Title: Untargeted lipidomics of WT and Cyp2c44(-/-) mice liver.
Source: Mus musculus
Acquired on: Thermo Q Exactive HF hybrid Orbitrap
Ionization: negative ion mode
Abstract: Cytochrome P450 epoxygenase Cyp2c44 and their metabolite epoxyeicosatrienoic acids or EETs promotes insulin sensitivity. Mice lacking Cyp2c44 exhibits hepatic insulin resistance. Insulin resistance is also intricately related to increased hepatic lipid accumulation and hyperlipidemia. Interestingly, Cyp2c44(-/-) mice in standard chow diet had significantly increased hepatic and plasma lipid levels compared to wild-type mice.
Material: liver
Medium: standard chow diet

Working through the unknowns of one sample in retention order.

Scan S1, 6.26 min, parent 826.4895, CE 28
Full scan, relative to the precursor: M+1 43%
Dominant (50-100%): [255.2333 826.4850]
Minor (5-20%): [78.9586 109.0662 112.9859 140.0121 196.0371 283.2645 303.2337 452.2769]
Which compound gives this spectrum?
Tentatively the lipid PE 38:6;O4 (C43H74NO12P, [M-H]-). Estimated probability 0.52.
Peaks: 78.9586: O3P- | 109.0662: C7H9O- | 140.0121: C2H7NO4P- | 196.0371: C9H8O5-• | 255.2333: C16H31O2- | 283.2645: C18H35O2- | 303.2337: C20H31O2- | 826.4850: C43H73NO12P- (precursor)

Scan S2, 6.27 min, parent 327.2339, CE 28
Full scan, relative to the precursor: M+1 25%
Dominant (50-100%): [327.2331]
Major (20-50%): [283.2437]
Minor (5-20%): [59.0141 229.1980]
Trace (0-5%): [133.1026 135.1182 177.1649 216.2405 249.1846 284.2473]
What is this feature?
Ion C22H31O2-, likely [M-H]- of C22H32O2; structure open. Estimated probability 0.94.
Peaks: 59.0141: C2H3O2- | 135.1182: C10H15- | 177.1649: C13H21- | 283.2437: C21H31- loss of CO2 | 327.2331: C22H31O2- (precursor)

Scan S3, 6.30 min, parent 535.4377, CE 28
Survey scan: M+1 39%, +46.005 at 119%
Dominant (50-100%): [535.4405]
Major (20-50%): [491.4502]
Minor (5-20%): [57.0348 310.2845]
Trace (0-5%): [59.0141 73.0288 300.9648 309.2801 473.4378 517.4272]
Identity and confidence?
Ion C33H59O5-, likely [M-H]- of C33H60O5; structure open.

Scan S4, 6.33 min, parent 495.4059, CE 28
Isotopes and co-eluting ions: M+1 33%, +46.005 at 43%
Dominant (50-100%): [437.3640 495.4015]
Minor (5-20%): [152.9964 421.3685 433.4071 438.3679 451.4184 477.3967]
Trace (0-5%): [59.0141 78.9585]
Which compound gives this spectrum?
Candidate ion formulas, none certain: C30H55O5- (49% of fragment height). If C30H55O5-: fragments: 477.3967 C30H53O4-, 437.3640 C27H49O4-, 433.4071 C29H53O2-, 421.3685 C27H49O3-, 59.0141 C2H3O2-.

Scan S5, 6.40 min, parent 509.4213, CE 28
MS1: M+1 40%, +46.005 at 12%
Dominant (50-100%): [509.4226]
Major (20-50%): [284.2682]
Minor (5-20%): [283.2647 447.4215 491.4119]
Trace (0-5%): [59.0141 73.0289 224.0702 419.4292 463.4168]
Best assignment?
Composition C31H57O5-; not identified further. A better scan would help confirm this. Estimated probability 0.97.
Peaks: 59.0141: C2H3O2- | 73.0289: C3H5O2- | 283.2647: C18H35O2- | 447.4215: C30H55O2- loss of CH2O3 | 463.4168: C30H55O3- loss of CH2O2 | 491.4119: C31H55O4- loss of H2O | 509.4226: C31H57O5- (precursor)

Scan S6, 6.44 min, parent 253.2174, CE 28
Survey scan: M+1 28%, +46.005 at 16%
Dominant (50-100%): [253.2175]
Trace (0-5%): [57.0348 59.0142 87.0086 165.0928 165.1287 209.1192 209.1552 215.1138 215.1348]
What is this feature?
Ion formula probably C16H29O2-.

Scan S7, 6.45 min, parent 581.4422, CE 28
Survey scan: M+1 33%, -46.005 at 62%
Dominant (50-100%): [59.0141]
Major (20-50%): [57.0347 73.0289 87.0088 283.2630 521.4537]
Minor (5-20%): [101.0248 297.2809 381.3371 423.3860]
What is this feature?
Ion formula probably C34H61O7-. This ion alone may not settle the call. Estimated probability 0.77.
Peaks: 57.0347: C3H5O- | 59.0141: C2H3O2- | 73.0289: C3H5O2- | 87.0088: C3H3O3- | 101.0248: C4H5O3- | 297.2809: C19H37O2- | 381.3371: C24H45O3- | 423.3860: C27H51O3-

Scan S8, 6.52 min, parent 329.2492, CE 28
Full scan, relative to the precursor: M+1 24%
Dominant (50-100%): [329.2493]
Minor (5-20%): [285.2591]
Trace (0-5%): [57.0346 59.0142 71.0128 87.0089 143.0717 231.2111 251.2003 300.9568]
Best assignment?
Tentatively the lipid FA 22:5 (C22H34O2, [M-H]-). Estimated probability 0.57.
Peaks: 57.0346: C3H5O- | 59.0142: C2H3O2- | 285.2591: C21H33- loss of CO2 | 329.2493: C22H33O2- (precursor)
